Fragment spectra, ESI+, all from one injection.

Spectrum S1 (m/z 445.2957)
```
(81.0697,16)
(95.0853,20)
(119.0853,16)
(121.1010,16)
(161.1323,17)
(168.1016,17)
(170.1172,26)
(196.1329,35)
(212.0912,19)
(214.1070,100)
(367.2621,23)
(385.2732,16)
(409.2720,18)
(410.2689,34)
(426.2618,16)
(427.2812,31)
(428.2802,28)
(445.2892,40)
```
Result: Tentative composition C27H41O5+. This scan alone may not settle the call. tR 6.4 min.

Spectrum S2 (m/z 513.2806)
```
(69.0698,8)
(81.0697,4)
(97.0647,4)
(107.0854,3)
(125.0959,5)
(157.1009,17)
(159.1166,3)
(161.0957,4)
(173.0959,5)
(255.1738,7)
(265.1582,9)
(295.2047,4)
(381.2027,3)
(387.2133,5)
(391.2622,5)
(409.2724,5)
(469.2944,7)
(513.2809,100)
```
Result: Tentative composition C28H42NaO7+. This scan alone may not settle the call. Confidence 0.77. tR 6.3 min.
Peak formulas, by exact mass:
- 69.0698: C5H9+
- 81.0697: C6H9+
- 97.0647: C6H9O+
- 107.0854: C8H11+
- 125.0959: C8H13O+
- 157.1009: C12H13+
- 159.1166: C12H15+
- 161.0957: C11H13O+
- 173.0959: C12H13O+
- 255.1738: C18H23O+
- 265.1582: C19H21O+
- 295.2047: C21H27O+
- 381.2027: C22H30NaO4+ (C6H12O3 lost)
- 387.2133: C21H32NaO5+ (C7H10O2 lost)
- 391.2622: C27H35O2+ (CH7NaO5 lost)
- 409.2724: C27H37O3+ (CH5NaO4 lost)
- 513.2809: C28H42NaO7+ precursor

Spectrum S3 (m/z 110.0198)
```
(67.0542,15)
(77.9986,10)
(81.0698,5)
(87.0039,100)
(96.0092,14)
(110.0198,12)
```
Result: Likely magnesium adduct ion: MgC2H4N3O+. This scan alone may not settle the call. Confidence 0.89. tR 6.4 min.

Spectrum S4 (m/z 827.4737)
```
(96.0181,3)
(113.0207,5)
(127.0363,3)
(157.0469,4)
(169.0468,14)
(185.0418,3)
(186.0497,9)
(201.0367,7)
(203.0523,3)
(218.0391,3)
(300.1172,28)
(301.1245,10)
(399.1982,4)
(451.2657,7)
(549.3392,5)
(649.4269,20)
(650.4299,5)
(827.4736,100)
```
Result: Ion C41H72NaO15+, likely [M+Na]+ of C41H72O15; structure open. Class: Prenol lipids. Confidence 0.84. tR 6.3 min.
Peak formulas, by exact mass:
- 113.0207: C3H6NaO3+
- 127.0363: C4H8NaO3+
- 157.0469: C5H10NaO4+
- 169.0468: C6H10NaO4+
- 185.0418: C6H10NaO5+
- 201.0367: C6H10NaO6+
- 203.0523: C6H12NaO6+
- 301.1245: C12H22NaO7+
- 399.1982: C18H32NaO8+
- 451.2657: C23H40NaO7+
- 649.4269: C35H62NaO9+ (C6H10O6 lost)
- 827.4736: C41H72NaO15+ precursor
Candidates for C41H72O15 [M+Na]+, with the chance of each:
- CCC(C)CC(C)C=C(C)C(OC1OC(CO)C(O)C(O)C1O)C(C)C=C(C)C(O)C(C)C=C(C)C(O)C(C)C=C(C)C(=O)OC(C(O)CO)C(O)C(O)CO (4%)
- CCC(C)CC(C)C=C(C)C(OC1OC(CO)C(O)C(O)C1O)C(C)C=C(C)C(O)C(C)C=C(C)C(O)C(C)C=C(C)C(=O)OC(CO)C(O)C(O)C(O)CO (4%)
- CCC(C)CC(C)C=C(C)C(OC1OC(CO)C(O)C(O)C1O)C(C)C=C(C)C(O)C(C)C=C(C)C(O)C(C)C=C(C)C(=O)OCC(O)C(O)C(O)C(O)CO (4%)
- other (88%)

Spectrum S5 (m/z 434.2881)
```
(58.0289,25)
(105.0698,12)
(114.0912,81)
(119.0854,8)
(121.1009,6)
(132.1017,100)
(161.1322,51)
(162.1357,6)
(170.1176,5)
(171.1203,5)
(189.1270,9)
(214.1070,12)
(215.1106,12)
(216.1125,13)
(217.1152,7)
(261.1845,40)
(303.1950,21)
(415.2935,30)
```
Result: Tentative composition C25H40NO5+. This scan alone may not settle the call. Confidence 0.70. tR 6.4 min.
Peak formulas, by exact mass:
- 58.0289: C2H4NO+
- 105.0698: C8H9+
- 114.0912: C6H12NO+
- 119.0854: C9H11+
- 132.1017: C6H14NO2+
- 161.1322: C12H17+
- 170.1176: C9H16NO2+
- 189.1270: C13H17O+
- 214.1070: C10H16NO4+
- 261.1845: C17H25O2+ (C8H15NO3 lost)
- 303.1950: C19H27O3+ (C6H13NO2 lost)

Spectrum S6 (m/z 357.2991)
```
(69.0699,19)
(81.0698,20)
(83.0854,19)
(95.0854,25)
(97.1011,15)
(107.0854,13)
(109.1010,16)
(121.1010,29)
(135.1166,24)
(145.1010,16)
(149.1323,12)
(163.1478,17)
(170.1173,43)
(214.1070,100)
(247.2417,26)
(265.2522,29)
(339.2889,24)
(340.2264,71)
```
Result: Composition C21H41O4+; not identified further. Class: Glycerolipids. Confidence 1.00. tR 6.4 min.
Peak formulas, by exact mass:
- 69.0699: C5H9+
- 81.0698: C6H9+
- 83.0854: C6H11+
- 95.0854: C7H11+
- 97.1011: C7H13+
- 107.0854: C8H11+
- 109.1010: C8H13+
- 135.1166: C10H15+
- 145.1010: C11H13+
- 149.1323: C11H17+
- 163.1478: C12H19+ (C9H22O4 lost)
- 247.2417: C18H31+ (C3H10O4 lost)
- 265.2522: C18H33O+ (C3H8O3 lost)
- 339.2889: C21H39O3+ (H2O lost)

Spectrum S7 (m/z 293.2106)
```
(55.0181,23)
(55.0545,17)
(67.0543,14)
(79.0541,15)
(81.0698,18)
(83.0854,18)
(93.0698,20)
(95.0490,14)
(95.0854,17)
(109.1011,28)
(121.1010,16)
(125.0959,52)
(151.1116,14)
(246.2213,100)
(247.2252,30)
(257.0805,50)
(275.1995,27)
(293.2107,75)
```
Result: Composition C18H29O3+; not identified further. Confidence 0.99. tR 6.4 min.
Peak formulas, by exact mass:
- 55.0181: C3H3O+
- 55.0545: C4H7+
- 67.0543: C5H7+
- 79.0541: C6H7+
- 81.0698: C6H9+
- 83.0854: C6H11+
- 93.0698: C7H9+
- 95.0490: C6H7O+ (C12H22O2 lost)
- 95.0854: C7H11+ (C11H18O3 lost)
- 109.1011: C8H13+ (C10H16O3 lost)
- 125.0959: C8H13O+ (C10H16O2 lost)
- 151.1116: C10H15O+ (C8H14O2 lost)
- 275.1995: C18H27O2+ (H2O lost)
- 293.2107: C18H29O3+ precursor

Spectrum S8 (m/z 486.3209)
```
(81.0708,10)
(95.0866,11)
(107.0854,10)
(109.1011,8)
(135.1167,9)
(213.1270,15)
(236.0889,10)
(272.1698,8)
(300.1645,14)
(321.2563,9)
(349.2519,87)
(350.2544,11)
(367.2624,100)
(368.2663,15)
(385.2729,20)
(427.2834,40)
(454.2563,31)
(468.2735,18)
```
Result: Tentative composition C29H44NO5+. Confidence 0.59. tR 6.3 min.
Peak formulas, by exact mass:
- 107.0854: C8H11+
- 109.1011: C8H13+
- 135.1167: C10H15+
- 213.1270: C15H17O+
- 321.2563: C24H33+ (C5H11NO5 lost)
- 349.2519: C25H33O+ (C4H11NO4 lost)
- 367.2624: C25H35O2+ (C4H9NO3 lost)
- 385.2729: C25H37O3+ (C4H7NO2 lost)
- 427.2834: C27H39O4+ (C2H5NO lost)

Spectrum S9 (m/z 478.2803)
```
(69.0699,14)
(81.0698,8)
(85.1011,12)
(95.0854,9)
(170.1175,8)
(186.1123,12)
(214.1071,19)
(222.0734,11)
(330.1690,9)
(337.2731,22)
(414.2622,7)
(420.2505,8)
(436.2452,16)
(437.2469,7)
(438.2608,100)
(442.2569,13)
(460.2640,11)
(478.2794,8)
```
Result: Tentative composition C26H40NO7+. This scan alone may not settle the call. Confidence 0.71. tR 6.3 min.
Peak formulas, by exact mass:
- 69.0699: C5H9+
- 81.0698: C6H9+
- 85.1011: C6H13+
- 95.0854: C7H11+
- 170.1175: C9H16NO2+
- 186.1123: C9H16NO3+
- 214.1071: C10H16NO4+
- 330.1690: C19H24NO4+ (C7H16O3 lost)
- 337.2731: C21H37O3+ (C5H3NO4 lost)
- 414.2622: C25H36NO4+ (CH2O2 + H2O lost)
- 436.2452: C24H36O7+•
- 438.2608: C24H38O7+•
- 442.2569: C26H36NO5+ (2 H2O lost)
- 478.2794: C26H40NO7+ precursor

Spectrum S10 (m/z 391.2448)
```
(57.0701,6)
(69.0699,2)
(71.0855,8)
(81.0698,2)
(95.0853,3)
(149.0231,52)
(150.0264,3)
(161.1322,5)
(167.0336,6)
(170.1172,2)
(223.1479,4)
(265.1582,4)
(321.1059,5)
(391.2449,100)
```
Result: Tentative composition C21H36NaO5+. Confidence 0.82. tR 6.4 min.
Peak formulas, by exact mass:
- 57.0701: C4H9+
- 69.0699: C5H9+
- 71.0855: C5H11+
- 81.0698: C6H9+
- 95.0853: C7H11+
- 149.0231: C8H5O3+
- 161.1322: C12H17+
- 167.0336: C8H7O4+
- 391.2449: C21H36NaO5+ precursor

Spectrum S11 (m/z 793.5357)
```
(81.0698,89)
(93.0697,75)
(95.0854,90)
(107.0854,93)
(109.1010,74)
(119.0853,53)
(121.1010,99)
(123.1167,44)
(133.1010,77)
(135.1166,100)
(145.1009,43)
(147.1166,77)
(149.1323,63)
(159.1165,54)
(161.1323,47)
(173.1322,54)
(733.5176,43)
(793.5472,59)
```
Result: Fragments with one fitting formula: 173.1322 C13H17+, 161.1323 C12H17+, 159.1165 C12H15+, 149.1323 C11H17+, 147.1166 C11H15+, 145.1009 C11H13+, 135.1166 C10H15+, 133.1010 C10H13+, 123.1167 C9H15+, 119.0853 C9H11+, 109.1010 C8H13+, 107.0854 C8H11+, 95.0854 C7H11+, 93.0697 C7H9+, 81.0698 C6H9+. tR 6.3 min.

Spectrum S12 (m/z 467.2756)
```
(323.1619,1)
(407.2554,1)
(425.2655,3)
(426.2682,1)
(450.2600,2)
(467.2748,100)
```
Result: Ion C27H40NaO5+, likely [M+Na]+ of C27H40O5; structure open. Confidence 0.81. tR 6.2 min.
Peak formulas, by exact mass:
- 323.1619: C19H24NaO3+ (C8H16O2 lost)
- 407.2554: C25H36NaO3+ (C2H4O2 lost)
- 425.2655: C25H38NaO4+ (C2H2O lost)
- 467.2748: C27H40NaO5+ precursor

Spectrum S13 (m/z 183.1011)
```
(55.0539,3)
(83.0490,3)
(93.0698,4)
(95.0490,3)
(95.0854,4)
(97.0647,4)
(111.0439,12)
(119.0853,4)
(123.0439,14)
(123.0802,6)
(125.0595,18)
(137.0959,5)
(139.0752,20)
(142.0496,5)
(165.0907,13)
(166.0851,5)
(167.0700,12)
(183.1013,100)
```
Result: Ion C10H15O3+, likely [M+H]+ of C10H14O3; structure open. Confidence 0.86. tR 6.3 min.
Peak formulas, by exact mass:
- 55.0539: C4H7+ (C6H8O3 lost)
- 83.0490: C5H7O+ (C5H8O2 lost)
- 93.0698: C7H9+ (C3H6O3 lost)
- 95.0490: C6H7O+ (C4H8O2 lost)
- 95.0854: C7H11+ (C3H4O3 lost)
- 97.0647: C6H9O+ (C4H6O2 lost)
- 111.0439: C6H7O2+ (C4H8O lost)
- 119.0853: C9H11+ (CH2O2 + H2O lost)
- 123.0439: C7H7O2+ (C3H8O lost)
- 123.0802: C8H11O+ (C2H4O2 lost)
- 125.0595: C7H9O2+ (C3H6O lost)
- 137.0959: C9H13O+ (CH2O2 lost)
- 139.0752: C8H11O2+ (C2H4O lost)
- 165.0907: C10H13O2+ (H2O lost)
- 167.0700: C9H11O3+ (CH4 lost)
- 183.1013: C10H15O3+ precursor

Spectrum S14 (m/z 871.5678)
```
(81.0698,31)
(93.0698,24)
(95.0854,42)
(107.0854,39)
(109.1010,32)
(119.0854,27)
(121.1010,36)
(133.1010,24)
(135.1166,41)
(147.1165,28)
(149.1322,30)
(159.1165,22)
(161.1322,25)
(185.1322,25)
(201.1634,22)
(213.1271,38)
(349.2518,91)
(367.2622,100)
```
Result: Fragments with one fitting formula: 161.1322 C12H17+, 159.1165 C12H15+, 149.1322 C11H17+, 147.1165 C11H15+, 135.1166 C10H15+, 133.1010 C10H13+, 119.0854 C9H11+, 109.1010 C8H13+, 107.0854 C8H11+, 95.0854 C7H11+, 93.0698 C7H9+, 81.0698 C6H9+. tR 6.3 min.

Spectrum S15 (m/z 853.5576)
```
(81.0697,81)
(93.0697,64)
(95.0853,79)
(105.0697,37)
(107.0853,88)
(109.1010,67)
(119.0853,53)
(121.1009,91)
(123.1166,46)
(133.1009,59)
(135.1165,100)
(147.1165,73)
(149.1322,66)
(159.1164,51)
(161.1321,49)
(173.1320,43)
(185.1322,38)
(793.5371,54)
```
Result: Tentative composition C54H77O8+. Another ion of the same compound would help confirm this. Confidence 0.81. tR 6.2 min.
Peak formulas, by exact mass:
- 81.0697: C6H9+
- 93.0697: C7H9+
- 95.0853: C7H11+
- 105.0697: C8H9+
- 107.0853: C8H11+
- 109.1010: C8H13+
- 119.0853: C9H11+
- 123.1166: C9H15+
- 133.1009: C10H13+
- 135.1165: C10H15+
- 147.1165: C11H15+
- 149.1322: C11H17+
- 159.1164: C12H15+
- 161.1321: C12H17+
- 173.1320: C13H17+
- 185.1322: C14H17+
- 793.5371: C52H73O6+ (C2H4O2 lost)

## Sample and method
Source: Alternaria
MS platform: Q Exactive
Study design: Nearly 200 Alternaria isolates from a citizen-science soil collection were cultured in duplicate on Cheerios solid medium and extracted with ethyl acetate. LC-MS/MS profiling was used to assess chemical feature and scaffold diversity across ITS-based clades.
Extract: ethyl acetate
Method: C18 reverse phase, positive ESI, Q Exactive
Time: 3 weeks
Material: fungal culture extract
Study: Chemical and Genetic Fungal Diversity
